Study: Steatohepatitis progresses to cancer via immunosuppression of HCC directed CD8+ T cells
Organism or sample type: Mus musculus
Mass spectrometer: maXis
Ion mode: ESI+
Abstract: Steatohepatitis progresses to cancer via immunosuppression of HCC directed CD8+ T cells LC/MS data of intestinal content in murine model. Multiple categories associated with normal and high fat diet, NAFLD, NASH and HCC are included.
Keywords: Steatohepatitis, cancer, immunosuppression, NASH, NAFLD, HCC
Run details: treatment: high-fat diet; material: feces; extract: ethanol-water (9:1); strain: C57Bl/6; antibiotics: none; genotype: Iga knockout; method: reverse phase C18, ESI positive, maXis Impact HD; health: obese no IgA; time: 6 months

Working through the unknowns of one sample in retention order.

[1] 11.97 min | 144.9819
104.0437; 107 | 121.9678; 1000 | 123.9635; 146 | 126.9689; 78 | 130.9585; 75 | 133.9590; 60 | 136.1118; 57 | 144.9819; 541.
Reads as inorganic or metal-containing ion. (p = 0.80)

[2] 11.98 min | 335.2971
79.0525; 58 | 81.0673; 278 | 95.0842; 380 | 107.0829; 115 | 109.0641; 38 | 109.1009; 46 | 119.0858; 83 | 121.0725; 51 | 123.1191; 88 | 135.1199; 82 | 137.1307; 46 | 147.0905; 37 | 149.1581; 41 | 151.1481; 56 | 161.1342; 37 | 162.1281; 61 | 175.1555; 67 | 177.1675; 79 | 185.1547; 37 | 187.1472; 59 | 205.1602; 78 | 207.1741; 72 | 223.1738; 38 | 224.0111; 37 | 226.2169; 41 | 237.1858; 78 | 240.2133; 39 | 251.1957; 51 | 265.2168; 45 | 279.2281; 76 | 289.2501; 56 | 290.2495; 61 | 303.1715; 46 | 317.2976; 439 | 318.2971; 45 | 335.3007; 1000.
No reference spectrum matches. No formula scored well. Low-mass fragments fit 119.0858 C9H11+, 109.1009 C8H13+.

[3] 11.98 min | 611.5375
101.0743; 35 | 115.0855; 326 <C5H11N2O+> | 116.0685; 41 | 131.0820; 59 <C5H11N2O2+> | 133.0905; 41 | 141.0651; 31 <C6H9N2O2+> | 143.0850; 32 <C11H11+> | 184.0670; 84 | 289.2114; 40 <C14H29N2O4+> | 306.1909; 33 | 351.3073; 136 | 352.2979; 105 | 353.2816; 39 <C20H37N2O3+> | 357.3171; 69 | 369.2058; 31 | 369.3121; 128 <C21H41N2O3+> | 369.3445; 70 | 370.3177; 71 | 371.0997; 35 | 384.3247; 30 | 390.7977; 32 | 403.3493; 35 | 409.3826; 40 | 425.3991; 175 <C27H53O3+ (loss of C9H18N2O2)> | 426.4071; 66 | 427.4073; 34 | 438.3961; 36 <C27H52NO3+ (loss of C9H19NO2)> | 592.4037; 35 | 593.4413; 47 | 593.5225; 69 <C36H69N2O4+ (loss of H2O)> | 594.4903; 31 | 608.4703; 110 | 608.5398; 45 | 609.3688; 37 | 609.4490; 77 | 611.5339; 1000 <precursor>.
Likely NAOrn 15:0/16:0, CCCCCCCCCCCCCCC(=O)OC(CCCCCCCC)CCCCCCC(=O)NC(CCCN)C(=O)O or a close isomer (C36H70N2O5, [M+H]+). Class: Carboxylic acids and derivatives. (p = 0.75)

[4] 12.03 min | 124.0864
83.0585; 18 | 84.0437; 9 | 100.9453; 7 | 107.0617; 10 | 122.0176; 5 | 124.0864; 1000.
Composition C6H10N3+; not identified further. This scan alone may not settle the call.

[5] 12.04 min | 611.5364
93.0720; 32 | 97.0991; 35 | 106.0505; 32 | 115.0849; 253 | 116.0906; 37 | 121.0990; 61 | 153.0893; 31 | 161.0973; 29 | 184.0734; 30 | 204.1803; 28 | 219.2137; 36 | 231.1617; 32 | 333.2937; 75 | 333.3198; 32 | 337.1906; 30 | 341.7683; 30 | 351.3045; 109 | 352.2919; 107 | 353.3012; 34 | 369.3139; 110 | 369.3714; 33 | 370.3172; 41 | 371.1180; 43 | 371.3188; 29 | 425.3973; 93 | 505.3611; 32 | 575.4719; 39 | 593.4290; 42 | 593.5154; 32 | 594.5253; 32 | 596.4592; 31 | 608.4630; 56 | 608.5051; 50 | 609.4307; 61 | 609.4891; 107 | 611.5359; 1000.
Best ion formula, uncertain: C36H71N2O5+.

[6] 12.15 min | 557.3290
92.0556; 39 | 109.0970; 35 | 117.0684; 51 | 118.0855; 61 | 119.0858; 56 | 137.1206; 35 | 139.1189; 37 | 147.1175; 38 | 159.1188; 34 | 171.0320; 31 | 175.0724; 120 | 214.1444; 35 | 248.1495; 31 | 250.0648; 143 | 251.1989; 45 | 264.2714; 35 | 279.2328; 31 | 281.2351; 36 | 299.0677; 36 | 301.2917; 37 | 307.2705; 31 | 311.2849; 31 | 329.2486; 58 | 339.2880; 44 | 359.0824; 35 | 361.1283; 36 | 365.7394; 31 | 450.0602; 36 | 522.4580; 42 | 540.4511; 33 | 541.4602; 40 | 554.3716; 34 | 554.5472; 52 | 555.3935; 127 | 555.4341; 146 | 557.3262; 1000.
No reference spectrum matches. No formula scored well. Low-mass fragments fit 147.1175 C11H15+, 119.0858 C9H11+, 118.0855 C5H12NO2+.

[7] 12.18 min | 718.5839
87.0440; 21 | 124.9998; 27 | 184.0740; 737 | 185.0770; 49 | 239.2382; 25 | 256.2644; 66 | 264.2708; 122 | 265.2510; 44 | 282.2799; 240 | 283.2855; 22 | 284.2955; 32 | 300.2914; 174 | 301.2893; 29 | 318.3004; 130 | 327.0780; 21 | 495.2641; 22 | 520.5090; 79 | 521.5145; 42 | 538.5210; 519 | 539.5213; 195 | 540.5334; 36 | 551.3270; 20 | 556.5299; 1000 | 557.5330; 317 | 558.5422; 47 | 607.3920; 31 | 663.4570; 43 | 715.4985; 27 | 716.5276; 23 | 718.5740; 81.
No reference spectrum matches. No formula scored well. Neutral losses: C6H10O5 to 556.5299, C6H12O6 to 538.5210.

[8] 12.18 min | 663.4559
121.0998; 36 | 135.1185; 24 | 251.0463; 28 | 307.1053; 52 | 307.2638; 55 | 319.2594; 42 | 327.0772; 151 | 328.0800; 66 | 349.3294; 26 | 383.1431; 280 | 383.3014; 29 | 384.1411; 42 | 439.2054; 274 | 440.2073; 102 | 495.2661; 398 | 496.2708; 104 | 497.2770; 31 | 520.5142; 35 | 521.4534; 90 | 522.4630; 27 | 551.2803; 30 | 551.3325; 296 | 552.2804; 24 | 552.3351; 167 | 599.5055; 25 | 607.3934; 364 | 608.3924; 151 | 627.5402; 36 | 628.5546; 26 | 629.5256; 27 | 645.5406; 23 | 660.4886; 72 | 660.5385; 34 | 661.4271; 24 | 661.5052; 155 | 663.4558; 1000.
Likely Tris(2,4-di-tert-butylphenyl)phosphate, CC(C)(C)c1ccc(OP(=O)(Oc2ccc(C(C)(C)C)cc2C(C)(C)C)Oc2ccc(C(C)(C)C)cc2C(C)(C)C)c(C(C)(C)C)c1 (C42H63O4P, [M+H]+).

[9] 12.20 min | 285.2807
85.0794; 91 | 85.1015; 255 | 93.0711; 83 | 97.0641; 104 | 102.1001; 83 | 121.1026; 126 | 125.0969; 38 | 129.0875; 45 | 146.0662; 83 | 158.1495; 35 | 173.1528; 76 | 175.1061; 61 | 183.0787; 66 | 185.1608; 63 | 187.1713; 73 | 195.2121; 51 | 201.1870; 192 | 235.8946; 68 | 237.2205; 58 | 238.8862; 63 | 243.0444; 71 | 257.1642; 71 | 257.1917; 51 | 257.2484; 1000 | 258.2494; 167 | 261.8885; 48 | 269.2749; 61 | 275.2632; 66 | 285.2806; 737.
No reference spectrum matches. Candidate ion formulas, none certain: C18H37O2+ 0.24. Neutral losses: C2H4 to 257.2484. Low-mass fragments fit 85.1015 C6H13+.

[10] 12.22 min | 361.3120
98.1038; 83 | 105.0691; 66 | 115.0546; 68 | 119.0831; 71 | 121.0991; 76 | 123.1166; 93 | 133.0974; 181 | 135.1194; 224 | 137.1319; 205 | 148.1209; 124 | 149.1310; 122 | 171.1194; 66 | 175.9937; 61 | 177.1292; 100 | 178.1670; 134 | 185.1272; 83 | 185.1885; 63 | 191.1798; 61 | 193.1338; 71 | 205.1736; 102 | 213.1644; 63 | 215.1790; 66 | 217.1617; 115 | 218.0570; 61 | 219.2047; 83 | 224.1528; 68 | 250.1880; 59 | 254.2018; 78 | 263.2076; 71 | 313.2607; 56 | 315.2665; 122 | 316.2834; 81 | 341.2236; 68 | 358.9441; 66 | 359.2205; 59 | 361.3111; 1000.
Best ion formula, uncertain: C24H41O2+.

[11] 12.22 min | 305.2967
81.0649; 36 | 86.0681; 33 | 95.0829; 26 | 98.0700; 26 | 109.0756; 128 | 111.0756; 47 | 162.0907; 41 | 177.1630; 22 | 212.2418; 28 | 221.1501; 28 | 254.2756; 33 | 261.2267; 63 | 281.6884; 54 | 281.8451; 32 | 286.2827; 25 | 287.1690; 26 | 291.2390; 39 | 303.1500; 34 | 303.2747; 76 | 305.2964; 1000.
Best ion formula, uncertain: C20H37N2+. This scan alone may not settle the call.

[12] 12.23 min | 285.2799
83.0829; 30 | 85.1016; 49 <C6H13+> | 89.0616; 18 | 97.1015; 49 <C7H13+ (loss of C11H24O2)> | 103.0737; 37 | 117.0896; 21 | 131.1079; 21 | 195.1709; 19 | 219.2126; 17 | 237.2179; 24 | 257.2485; 848 <C16H33O2+ (loss of C2H4)> | 258.2508; 141 | 261.8951; 21 | 275.2173; 33 | 275.2597; 268 | 276.2652; 48 | 285.2801; 1000 <precursor>.
[M+H]+ of C18H36O2; a weak lead is ethyl hexadecanoate, CCCCCCCCCCCCCCCC(=O)OCC or something close to it. Class: Fatty Acyls. This scan alone may not settle the call. (p = 0.52).
Possible structures for C18H36O2 [M+H]+ (probability): 52% ethyl hexadecanoate, CCCCCCCCCCCCCCCC(=O)OCC; 3% stearic acid, CCCCCCCCCCCCCCCCCC(=O)O; 45% not listed

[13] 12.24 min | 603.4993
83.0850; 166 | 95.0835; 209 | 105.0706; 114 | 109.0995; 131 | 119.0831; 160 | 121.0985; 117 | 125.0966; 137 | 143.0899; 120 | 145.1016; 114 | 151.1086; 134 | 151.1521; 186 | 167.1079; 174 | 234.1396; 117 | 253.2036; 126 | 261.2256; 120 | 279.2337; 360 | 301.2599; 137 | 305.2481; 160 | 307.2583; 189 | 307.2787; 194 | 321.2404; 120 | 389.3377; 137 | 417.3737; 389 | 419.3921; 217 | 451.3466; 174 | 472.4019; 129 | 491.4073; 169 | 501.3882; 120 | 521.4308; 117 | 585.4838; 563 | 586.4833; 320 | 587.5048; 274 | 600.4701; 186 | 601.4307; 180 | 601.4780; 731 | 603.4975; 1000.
Best ion formula, uncertain: C38H67O5+.

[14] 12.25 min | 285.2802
81.0670; 40 | 83.0846; 23 | 85.1012; 57 <C6H13+> | 89.0584; 103 | 95.0849; 36 | 103.0743; 81 <C5H11O2+ (loss of C13H26)> | 109.1008; 22 | 117.0918; 30 | 139.1089; 31 | 145.1273; 31 | 163.1479; 25 | 187.1720; 42 | 257.2042; 22 | 257.2484; 1000 <C16H33O2+ (loss of C2H4)> | 258.2521; 207 | 275.2595; 198 | 276.2621; 51 | 285.2801; 929 <precursor>.
Likely ethyl hexadecanoate, CCCCCCCCCCCCCCCC(=O)OCC or a close isomer (C18H36O2, [M+H]+). Class: Fatty Acyls. (p = 0.71).
Possible structures for C18H36O2 [M+H]+ (probability): 71% ethyl hexadecanoate, CCCCCCCCCCCCCCCC(=O)OCC; 29% not listed

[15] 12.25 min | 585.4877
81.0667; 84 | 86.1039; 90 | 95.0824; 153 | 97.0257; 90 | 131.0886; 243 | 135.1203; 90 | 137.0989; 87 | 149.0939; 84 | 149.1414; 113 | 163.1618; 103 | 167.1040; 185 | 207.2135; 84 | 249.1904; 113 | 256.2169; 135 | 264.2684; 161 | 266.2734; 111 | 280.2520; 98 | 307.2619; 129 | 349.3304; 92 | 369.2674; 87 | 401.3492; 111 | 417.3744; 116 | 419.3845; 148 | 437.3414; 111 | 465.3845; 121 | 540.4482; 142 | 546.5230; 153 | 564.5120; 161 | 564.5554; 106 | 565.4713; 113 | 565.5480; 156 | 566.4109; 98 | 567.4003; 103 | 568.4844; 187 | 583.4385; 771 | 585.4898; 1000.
Best ion formula, uncertain: C38H65O4+. This scan alone may not settle the call. Some main peaks are unassigned, so the spectrum may be mixed.
